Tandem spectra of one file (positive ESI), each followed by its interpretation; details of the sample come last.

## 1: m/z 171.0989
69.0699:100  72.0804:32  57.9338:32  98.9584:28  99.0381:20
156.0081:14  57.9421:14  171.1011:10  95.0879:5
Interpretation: No annotation.

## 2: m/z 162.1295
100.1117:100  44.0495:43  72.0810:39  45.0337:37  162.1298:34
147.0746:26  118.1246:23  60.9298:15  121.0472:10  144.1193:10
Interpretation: Fragments with one fitting formula: 100.1117 C6H14N+, 72.0810 C4H10N+, 44.0495 C2H6N+.

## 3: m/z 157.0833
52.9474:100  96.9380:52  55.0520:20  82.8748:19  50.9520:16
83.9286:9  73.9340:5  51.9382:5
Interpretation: Reads as inorganic or metal-containing ion. Confidence 0.80.

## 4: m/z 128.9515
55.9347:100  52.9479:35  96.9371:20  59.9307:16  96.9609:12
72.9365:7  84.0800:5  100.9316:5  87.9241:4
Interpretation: Reads as inorganic or metal-containing ion. Confidence 0.80.

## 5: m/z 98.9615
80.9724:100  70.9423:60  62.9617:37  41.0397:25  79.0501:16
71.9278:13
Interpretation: Reads as inorganic or metal-containing ion. Confidence 0.80.

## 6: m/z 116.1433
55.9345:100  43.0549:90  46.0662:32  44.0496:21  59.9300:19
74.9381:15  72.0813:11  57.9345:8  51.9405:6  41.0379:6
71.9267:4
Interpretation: Ion C7H18N+, likely [M+H]+ of C7H17N; structure open.

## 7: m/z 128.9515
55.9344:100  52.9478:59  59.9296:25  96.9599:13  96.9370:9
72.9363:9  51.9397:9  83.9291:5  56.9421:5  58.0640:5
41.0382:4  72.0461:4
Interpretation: Reads as inorganic or metal-containing ion. Confidence 0.80.

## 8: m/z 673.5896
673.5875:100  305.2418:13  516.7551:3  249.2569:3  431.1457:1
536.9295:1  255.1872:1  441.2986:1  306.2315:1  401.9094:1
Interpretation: Ion formula probably C45H78NaO2+.

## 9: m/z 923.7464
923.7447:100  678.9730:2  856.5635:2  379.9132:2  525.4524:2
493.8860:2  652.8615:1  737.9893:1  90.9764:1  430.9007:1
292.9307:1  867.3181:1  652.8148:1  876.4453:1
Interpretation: The ion is C57H104KO6+. Another ion of the same compound would help confirm this.

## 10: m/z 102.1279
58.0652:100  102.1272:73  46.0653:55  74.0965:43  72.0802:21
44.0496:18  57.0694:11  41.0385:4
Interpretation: [M+H]+ of C6H15N, probably Triethylamine, CCN(CC)CC. Class: Organonitrogen compounds. Confidence 0.80.
Candidates for C6H15N [M+H]+, with the chance of each: Triethylamine, CCN(CC)CC (0.80) | none of these (0.20)
Assigned peaks: 41.0385 C3H5+ loss of C3H11N | 44.0496 C2H6N+ loss of C4H10 | 46.0653 C2H8N+ loss of C4H8 | 57.0694 C4H9+ loss of C2H7N | 58.0652 C3H8N+ loss of C3H8 | 72.0802 C4H10N+ loss of C2H6 | 74.0965 C4H12N+ loss of C2H4 | 102.1272 C6H16N+ precursor

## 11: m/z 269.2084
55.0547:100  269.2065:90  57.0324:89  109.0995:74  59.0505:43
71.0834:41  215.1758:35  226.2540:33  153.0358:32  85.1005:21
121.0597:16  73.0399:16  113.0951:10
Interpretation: Losses from the precursor: 3 H2O to 215.1758. Fragments with one fitting formula: 85.1005 C6H13+, 55.0547 C4H7+.

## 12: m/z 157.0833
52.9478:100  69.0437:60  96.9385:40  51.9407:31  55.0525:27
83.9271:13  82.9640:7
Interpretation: Reads as inorganic or metal-containing ion. Confidence 0.80.

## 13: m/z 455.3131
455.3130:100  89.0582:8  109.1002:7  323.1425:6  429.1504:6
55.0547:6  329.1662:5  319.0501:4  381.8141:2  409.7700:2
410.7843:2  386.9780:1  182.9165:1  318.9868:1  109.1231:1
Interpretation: Fragments with one fitting formula: 109.1002 C8H13+, 55.0547 C4H7+.

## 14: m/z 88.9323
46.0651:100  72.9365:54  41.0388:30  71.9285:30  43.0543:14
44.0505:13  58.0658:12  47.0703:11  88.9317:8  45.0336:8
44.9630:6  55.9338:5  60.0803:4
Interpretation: Reads as iron adduct ion (FeHO2+). Confidence 0.97.

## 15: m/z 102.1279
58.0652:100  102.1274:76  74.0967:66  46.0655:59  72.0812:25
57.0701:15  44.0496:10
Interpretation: [M+H]+ of C6H15N, probably Triethylamine, CCN(CC)CC. Class: Organonitrogen compounds. Confidence 0.80.
Candidates for C6H15N [M+H]+, with the chance of each: Triethylamine, CCN(CC)CC (0.80) | none of these (0.20)
Assigned peaks: 44.0496 C2H6N+ loss of C4H10 | 46.0655 C2H8N+ loss of C4H8 | 57.0701 C4H9+ loss of C2H7N | 58.0652 C3H8N+ loss of C3H8 | 72.0812 C4H10N+ loss of C2H6 | 74.0967 C4H12N+ loss of C2H4 | 102.1274 C6H16N+ precursor

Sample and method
Organism: Homo sapiens
Mass spectrometer: 6545 Q-TOF LC/MS
Project: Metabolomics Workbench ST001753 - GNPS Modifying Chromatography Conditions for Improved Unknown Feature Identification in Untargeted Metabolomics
Keywords: GNPS
Repository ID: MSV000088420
